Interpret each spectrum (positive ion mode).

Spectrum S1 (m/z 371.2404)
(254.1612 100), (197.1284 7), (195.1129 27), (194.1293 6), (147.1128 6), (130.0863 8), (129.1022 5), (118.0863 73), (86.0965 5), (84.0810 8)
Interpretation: Small ions: 147.1128 C6H15N2O2+, 130.0863 C6H12NO2+, 129.1022 C6H13N2O+, 118.0863 C5H12NO2+, 84.0810 C5H10N+. Tentative formulas, best first: C16H31N6O4+, score 0.16. Retention time: 0.5 min.

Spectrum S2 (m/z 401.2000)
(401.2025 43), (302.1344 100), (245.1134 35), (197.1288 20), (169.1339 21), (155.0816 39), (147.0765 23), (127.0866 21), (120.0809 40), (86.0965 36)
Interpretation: Small ions: 169.1339 C9H17N2O+, 155.0816 C7H11N2O2+, 147.0765 C5H11N2O3+, 127.0866 C6H11N2O+, 120.0809 C8H10N+, 86.0965 C5H12N+. Retention time: 0.6 min.

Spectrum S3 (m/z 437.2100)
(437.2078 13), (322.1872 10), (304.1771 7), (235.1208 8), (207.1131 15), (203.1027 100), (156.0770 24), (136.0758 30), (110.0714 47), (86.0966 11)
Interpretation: Small ions: 156.0770 C6H10N3O2+, 136.0758 C8H10NO+, 110.0714 C5H8N3+, 86.0966 C5H12N+. Retention time: 0.7 min.

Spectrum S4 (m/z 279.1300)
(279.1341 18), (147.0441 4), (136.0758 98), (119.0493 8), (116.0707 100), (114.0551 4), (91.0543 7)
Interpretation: Tentative formulas, best first: C9H19N4O6+, score 0.52. The first would be C9H18N4O6 as [M+H]+. Under C9H19N4O6+: fragments: 136.0758 C8H10NO+, 116.0707 C5H10NO2+, 114.0551 C5H8NO2+, 91.0543 C7H7+. Retention time: 0.9 min.

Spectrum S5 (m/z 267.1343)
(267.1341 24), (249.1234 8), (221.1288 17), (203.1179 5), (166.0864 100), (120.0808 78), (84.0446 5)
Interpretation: Likely H-Thr-Phe-OH, CC(O)C(N)C(=O)NC(Cc1ccccc1)C(=O)O or a close isomer (C13H18N2O4, [M+H]+). Likely class: Carboxylic acids and derivatives. Confidence 0.86. Retention time: 1.0 min.
Peak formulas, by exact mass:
- 267.1341 C13H19N2O4+ (precursor)
- 249.1234 C13H17N2O3+ (loss of H2O)
- 221.1288 C12H17N2O2+ (loss of CH2O2)
- 203.1179 C12H15N2O+ (loss of CH2O2 + H2O)
- 166.0864 C9H12NO2+
- 120.0808 C8H10N+
- 84.0446 C4H6NO+
Chance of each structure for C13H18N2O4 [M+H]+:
- H-Thr-Phe-OH, CC(O)C(N)C(=O)NC(Cc1ccccc1)C(=O)O (0.86)
- not listed (0.14)

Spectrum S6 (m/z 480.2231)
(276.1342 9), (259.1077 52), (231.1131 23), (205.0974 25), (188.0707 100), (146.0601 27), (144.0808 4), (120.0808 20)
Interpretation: Tentatively NC(=O)CCC(N)C(=O)NC(Cc1ccccc1)C(=O)NC(Cc1c[nH]c2ccccc12)C(=O)O or a related isomer (C25H29N5O5, [M+H]+). Confidence 0.52. Retention time: 1.3 min.
Peak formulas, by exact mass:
- 276.1342 C14H18N3O3+
- 259.1077 C14H15N2O3+
- 231.1131 C13H15N2O2+
- 205.0974 C11H13N2O2+
- 188.0707 C11H10NO2+
- 146.0601 C9H8NO+
- 144.0808 C10H10N+
- 120.0808 C8H10N+
Chance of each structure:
- NC(=O)CCC(N)C(=O)NC(Cc1ccccc1)C(=O)NC(Cc1c[nH]c2ccccc12)C(=O)O as [M+H]+ (0.41)
- O=C(CCC1NC(=O)C(Cc2ccccc2)NC1=O)NC(Cc1c[nH]c2ccccc12)C(=O)O as [M+NH4]+ (0.06)
- not listed (0.53)

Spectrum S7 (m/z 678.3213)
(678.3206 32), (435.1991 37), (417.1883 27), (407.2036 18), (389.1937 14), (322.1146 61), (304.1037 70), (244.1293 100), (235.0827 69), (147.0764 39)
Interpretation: Best ion formula, uncertain: C29H44N9O10+. Likely class: Polypeptides. Confidence 0.85. Retention time: 1.5 min.
Peak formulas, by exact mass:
- 678.3206 C29H44N9O10+ (precursor)
- 244.1293 C10H18N3O4+
- 235.0827 C10H11N4O3+
- 147.0764 C5H11N2O3+

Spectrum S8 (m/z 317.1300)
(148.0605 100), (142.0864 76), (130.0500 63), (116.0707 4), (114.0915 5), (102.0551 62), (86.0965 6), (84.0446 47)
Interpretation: Small ions: 114.0915 C6H12NO+, 102.0551 C4H8NO2+, 86.0965 C5H12N+, 84.0446 C4H6NO+. Retention time: 1.7 min.

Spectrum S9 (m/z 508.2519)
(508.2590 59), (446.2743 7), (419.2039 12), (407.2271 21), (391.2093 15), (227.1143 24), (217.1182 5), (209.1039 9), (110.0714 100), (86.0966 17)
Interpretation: Small ions: 110.0714 C5H8N3+, 86.0966 C5H12N+. Retention time: 1.7 min.

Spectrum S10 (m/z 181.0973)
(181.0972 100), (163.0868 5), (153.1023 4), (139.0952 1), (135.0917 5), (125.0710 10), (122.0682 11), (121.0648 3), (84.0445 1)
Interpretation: Composition C9H13N2O2+; not identified further. Confidence 0.99. Retention time: 1.8 min.
Peak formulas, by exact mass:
- 181.0972 C9H13N2O2+ (precursor)
- 163.0868 C9H11N2O+ (loss of H2O)
- 153.1023 C8H13N2O+ (loss of CO)
- 135.0917 C8H11N2+ (loss of CH2O2)
- 125.0710 C6H9N2O+ (loss of C3H4O)
- 121.0648 C8H9O+ (loss of CH4N2O)
- 84.0445 C4H6NO+ (loss of C5H7NO)

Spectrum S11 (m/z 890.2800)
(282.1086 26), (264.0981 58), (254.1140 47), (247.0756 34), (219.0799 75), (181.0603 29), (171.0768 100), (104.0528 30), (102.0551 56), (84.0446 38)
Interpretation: Small ions: 171.0768 C7H11N2O3+, 102.0551 C4H8NO2+, 84.0446 C4H6NO+. Retention time: 1.9 min.

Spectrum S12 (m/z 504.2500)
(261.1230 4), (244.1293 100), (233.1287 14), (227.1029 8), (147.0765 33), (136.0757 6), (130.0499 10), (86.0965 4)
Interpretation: Small ions: 147.0765 C5H11N2O3+, 136.0757 C8H10NO+, 130.0499 C5H8NO3+. Tentative formulas, best first: C29H34N3O5+, score 0.43. Retention time: 1.9 min.

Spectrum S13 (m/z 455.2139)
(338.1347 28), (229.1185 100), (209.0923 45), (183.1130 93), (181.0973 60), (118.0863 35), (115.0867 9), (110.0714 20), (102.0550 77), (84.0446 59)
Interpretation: Ion C20H31N4O8+, likely [M+H-H2O]+ of C20H32N4O9; structure open. A better scan would help confirm this. Confidence 0.80. Retention time: 2.0 min.
Peak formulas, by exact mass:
- 338.1347 C15H20N3O6+
- 229.1185 C10H17N2O4+
- 209.0923 C10H13N2O3+
- 183.1130 C9H15N2O2+
- 181.0973 C9H13N2O2+
- 118.0863 C5H12NO2+
- 115.0867 C5H11N2O+
- 110.0714 C5H8N3+
- 102.0550 C4H8NO2+
- 84.0446 C4H6NO+
Chance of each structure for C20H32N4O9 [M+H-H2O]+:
- CC(C)C(NC(=O)C(CCC(=O)O)NC(=O)C1CCCN1C(=O)C(N)CCC(=O)O)C(=O)O (in silico) (0.13)
- not listed (0.87)

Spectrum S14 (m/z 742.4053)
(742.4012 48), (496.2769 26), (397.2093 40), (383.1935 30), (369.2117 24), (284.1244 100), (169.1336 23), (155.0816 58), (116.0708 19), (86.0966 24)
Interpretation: Small ions: 169.1336 C9H17N2O+, 155.0816 C7H11N2O2+, 116.0708 C5H10NO2+, 86.0966 C5H12N+. Retention time: 2.1 min.

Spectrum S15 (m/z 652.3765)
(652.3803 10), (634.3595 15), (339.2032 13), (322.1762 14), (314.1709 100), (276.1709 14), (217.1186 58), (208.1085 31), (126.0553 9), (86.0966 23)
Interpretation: Small ions: 126.0553 C6H8NO2+, 86.0966 C5H12N+. Retention time: 2.1 min.

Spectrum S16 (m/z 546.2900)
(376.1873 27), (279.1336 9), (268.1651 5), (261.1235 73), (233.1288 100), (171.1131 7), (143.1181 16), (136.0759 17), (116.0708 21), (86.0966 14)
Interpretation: Tentatively CC(N)C(=O)NC(C(=O)N1CCCC1C(=O)NC(Cc1ccc(O)cc1)C(=O)N1CCCC1C(=O)O)C(C)C or a related isomer (C27H39N5O7, [M+H]+). Likely class: Polypeptides. Confidence 0.62. Retention time: 2.2 min.
Peak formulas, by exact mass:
- 376.1873 C19H26N3O5+
- 279.1336 C14H19N2O4+
- 268.1651 C13H22N3O3+
- 261.1235 C14H17N2O3+
- 233.1288 C13H17N2O2+
- 171.1131 C8H15N2O2+
- 143.1181 C7H15N2O+
- 136.0759 C8H10NO+
- 116.0708 C5H10NO2+
- 86.0966 C5H12N+
Chance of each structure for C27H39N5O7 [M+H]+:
- CC(N)C(=O)NC(C(=O)N1CCCC1C(=O)NC(Cc1ccc(O)cc1)C(=O)N1CCCC1C(=O)O)C(C)C (0.62)
- not listed (0.38)

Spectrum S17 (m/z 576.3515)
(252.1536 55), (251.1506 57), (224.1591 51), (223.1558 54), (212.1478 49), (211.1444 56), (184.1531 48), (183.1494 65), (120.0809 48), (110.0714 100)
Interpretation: Best ion formula, uncertain: C28H46N7O6+. Confidence 0.66. Retention time: 2.4 min.
Peak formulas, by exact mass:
- 251.1506 C12H19N4O2+
- 223.1558 C11H19N4O+
- 211.1444 C11H19N2O2+
- 183.1494 C10H19N2O+
- 120.0809 C8H10N+
- 110.0714 C5H8N3+
Chance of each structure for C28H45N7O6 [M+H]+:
- CC(C)CC(NC(=O)C1CCCN1C(=O)C(CC(C)C)NC(=O)C(N)Cc1cnc[nH]1)C(=O)N1CCCC1C(=O)O (0.18)
- CC(C)CC(N)C(=O)NC(Cc1cnc[nH]1)C(=O)N1CCCC1C(=O)NC(CC(C)C)C(=O)N1CCCC1C(=O)O (in silico) (0.05)
- CCC(C)C(NC(=O)C1CCCN1C(=O)C(NC(=O)C(N)Cc1cnc[nH]1)C(C)CC)C(=O)N1CCCC1C(=O)O (in silico) (0.04)
- not listed (0.73)

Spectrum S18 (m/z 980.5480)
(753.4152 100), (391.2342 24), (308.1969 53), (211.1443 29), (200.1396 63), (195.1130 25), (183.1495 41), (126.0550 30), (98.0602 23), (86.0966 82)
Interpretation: Small ions: 126.0550 C6H8NO2+, 98.0602 C5H8NO+, 86.0966 C5H12N+. Retention time: 2.4 min.

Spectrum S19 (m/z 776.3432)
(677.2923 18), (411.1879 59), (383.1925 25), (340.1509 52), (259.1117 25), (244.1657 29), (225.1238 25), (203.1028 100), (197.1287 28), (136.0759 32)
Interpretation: Ion C35H50N7O13+, likely [M+H]+ of C35H49N7O13; structure open. A better scan would help confirm this. Confidence 0.73. Retention time: 2.4 min.
Peak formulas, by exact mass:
- 259.1117 C19H15O+
- 244.1657 C11H22N3O3+
- 225.1238 C11H17N2O3+
- 203.1028 C8H15N2O4+
- 197.1287 C10H17N2O2+
- 136.0759 C8H10NO+

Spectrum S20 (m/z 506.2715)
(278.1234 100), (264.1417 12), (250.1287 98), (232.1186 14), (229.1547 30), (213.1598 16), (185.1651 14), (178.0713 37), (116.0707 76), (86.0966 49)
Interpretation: Small ions: 116.0707 C5H10NO2+, 86.0966 C5H12N+. Retention time: 2.5 min.

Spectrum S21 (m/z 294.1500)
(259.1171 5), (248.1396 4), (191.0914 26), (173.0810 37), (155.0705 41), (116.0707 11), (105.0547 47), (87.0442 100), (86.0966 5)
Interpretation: Small ions: 116.0707 C5H10NO2+, 105.0547 C4H9O3+, 87.0442 C4H7O2+, 86.0966 C5H12N+. Retention time: 2.6 min.

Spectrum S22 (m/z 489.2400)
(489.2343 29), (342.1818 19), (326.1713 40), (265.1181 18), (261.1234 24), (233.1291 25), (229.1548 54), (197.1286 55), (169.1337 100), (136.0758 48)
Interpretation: Small ions: 169.1337 C9H17N2O+, 136.0758 C8H10NO+. Retention time: 2.7 min.

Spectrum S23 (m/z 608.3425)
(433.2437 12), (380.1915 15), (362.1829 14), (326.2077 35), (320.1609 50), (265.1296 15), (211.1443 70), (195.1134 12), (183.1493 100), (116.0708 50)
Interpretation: Ion C28H46N7O8+, likely [M+H]+ of C28H45N7O8; structure open. Confidence 0.83. Retention time: 2.7 min.
Peak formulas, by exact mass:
- 380.1915 C17H26N5O5+
- 211.1443 C11H19N2O2+
- 195.1134 C10H15N2O2+
- 183.1493 C10H19N2O+
- 116.0708 C5H10NO2+

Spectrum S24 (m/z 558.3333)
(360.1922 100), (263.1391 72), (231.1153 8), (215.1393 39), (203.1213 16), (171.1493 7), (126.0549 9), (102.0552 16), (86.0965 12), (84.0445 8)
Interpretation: Small ions: 171.1493 C9H19N2O+, 126.0549 C6H8NO2+, 102.0552 C4H8NO2+, 86.0965 C5H12N+, 84.0445 C4H6NO+. Retention time: 2.8 min.

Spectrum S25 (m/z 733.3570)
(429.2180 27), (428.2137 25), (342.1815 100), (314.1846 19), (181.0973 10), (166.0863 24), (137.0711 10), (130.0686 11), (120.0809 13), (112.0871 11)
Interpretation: Small ions: 137.0711 C7H9N2O+, 120.0809 C8H10N+, 112.0871 C5H10N3+. Retention time: 2.9 min.

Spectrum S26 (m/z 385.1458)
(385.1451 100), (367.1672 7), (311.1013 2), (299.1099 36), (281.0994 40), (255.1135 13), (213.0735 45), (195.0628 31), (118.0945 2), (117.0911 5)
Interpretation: Likely CC(O)CC(=O)OC(C)CC(=O)OC(C)CC(=O)OC(C)CC(=O)O (C16H26O9, [M+Na]+). Likely class: Carboxylic acids and derivatives. Confidence 0.77. Retention time: 3.2 min.
Peak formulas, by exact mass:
- 385.1451 C16H26NaO9+ (precursor)
- 299.1099 C12H20NaO7+ (loss of C4H6O2)
- 281.0994 C12H18NaO6+
- 213.0735 C8H14NaO5+
- 195.0628 C8H12NaO4+
- 117.0911 C6H13O2+
Chance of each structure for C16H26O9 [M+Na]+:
- CC(O)CC(=O)OC(C)CC(=O)OC(C)CC(=O)OC(C)CC(=O)O (0.77)
- not listed (0.23)

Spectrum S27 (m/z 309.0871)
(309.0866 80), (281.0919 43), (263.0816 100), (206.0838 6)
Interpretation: Likely Flazin, O=C(O)c1cc2c([nH]c3ccccc32)c(-c2ccc(CO)o2)n1 (C17H12N2O4, [M+H]+). Confidence 0.76. Retention time: 3.3 min.
Peak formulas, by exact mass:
- 309.0866 C17H13N2O4+ (precursor)
- 281.0919 C16H13N2O3+ (loss of CO)
- 263.0816 C16H11N2O2+ (loss of CH2O2)
Chance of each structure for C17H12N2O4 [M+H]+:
- Flazin, O=C(O)c1cc2c([nH]c3ccccc32)c(-c2ccc(CO)o2)n1 (0.76)
- not listed (0.24)

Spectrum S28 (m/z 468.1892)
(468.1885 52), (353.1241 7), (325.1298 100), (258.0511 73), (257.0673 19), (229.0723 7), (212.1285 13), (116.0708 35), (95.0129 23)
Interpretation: Small ions: 116.0708 C5H10NO2+, 95.0129 C5H3O2+. Retention time: 3.7 min.

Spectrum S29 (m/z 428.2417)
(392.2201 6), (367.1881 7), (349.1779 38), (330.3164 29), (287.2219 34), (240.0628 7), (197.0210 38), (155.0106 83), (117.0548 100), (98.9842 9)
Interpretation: Mass differences fit C2H8NO4P to 287.2219. Small ions: 117.0548 C5H9O3+. Tentative formulas, best first: C18H39NO8P+, score 0.23. Retention time: 4.0 min.

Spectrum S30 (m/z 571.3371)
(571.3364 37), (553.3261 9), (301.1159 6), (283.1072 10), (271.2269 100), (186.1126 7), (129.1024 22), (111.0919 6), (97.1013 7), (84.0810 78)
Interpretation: Small ions: 129.1024 C6H13N2O+, 111.0919 C6H11N2+, 97.1013 C7H13+, 84.0810 C5H10N+. Tentative formulas, best first: C32H47N2O7+, score 0.23. Retention time: 4.2 min.

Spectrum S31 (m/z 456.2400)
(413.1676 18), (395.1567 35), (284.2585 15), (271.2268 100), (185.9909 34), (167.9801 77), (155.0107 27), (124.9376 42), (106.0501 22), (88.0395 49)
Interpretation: Small ions: 106.0501 C3H8NO3+, 88.0395 C3H6NO2+. Retention time: 4.4 min.

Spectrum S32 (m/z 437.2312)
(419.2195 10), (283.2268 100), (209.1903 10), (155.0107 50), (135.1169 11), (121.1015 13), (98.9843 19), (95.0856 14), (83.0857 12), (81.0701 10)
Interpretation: Best ion formula, uncertain: C20H38O8P+. Confidence 0.55. Retention time: 4.5 min.
Peak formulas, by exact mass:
- 419.2195 C20H36O7P+ (loss of H2O)
- 283.2268 C17H31O3+
- 209.1903 C14H25O+
- 155.0107 C3H8O5P+
- 135.1169 C10H15+
- 121.1015 C9H13+
- 98.9843 H4O4P+
- 95.0856 C7H11+
- 83.0857 C6H11+
- 81.0701 C6H9+

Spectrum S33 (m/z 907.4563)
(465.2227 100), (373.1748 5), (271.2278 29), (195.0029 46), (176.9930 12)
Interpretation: A weak lead: LPG 13:0, C19H39O9P, [2M+Na]+. Another ion of the same compound would help confirm this. Confidence 0.85. Retention time: 4.5 min.
Peak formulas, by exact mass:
- 373.1748 C16H31NaO6P+
- 271.2278 C16H31O3+
- 195.0029 C3H9NaO6P+
- 176.9930 C3H7NaO5P+

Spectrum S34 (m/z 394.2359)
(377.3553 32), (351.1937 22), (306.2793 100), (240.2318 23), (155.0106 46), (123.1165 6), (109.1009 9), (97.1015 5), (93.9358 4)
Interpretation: Small ions: 123.1165 C9H15+, 109.1009 C8H13+. Retention time: 4.5 min.

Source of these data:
Organism or sample type: Bacillus cereus
Instrument: Q Exactive
Preparation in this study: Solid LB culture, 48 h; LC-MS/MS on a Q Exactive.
This injection: strain: AH187; time: 48 h; medium: LB agar
Title: Baccereus
Accession: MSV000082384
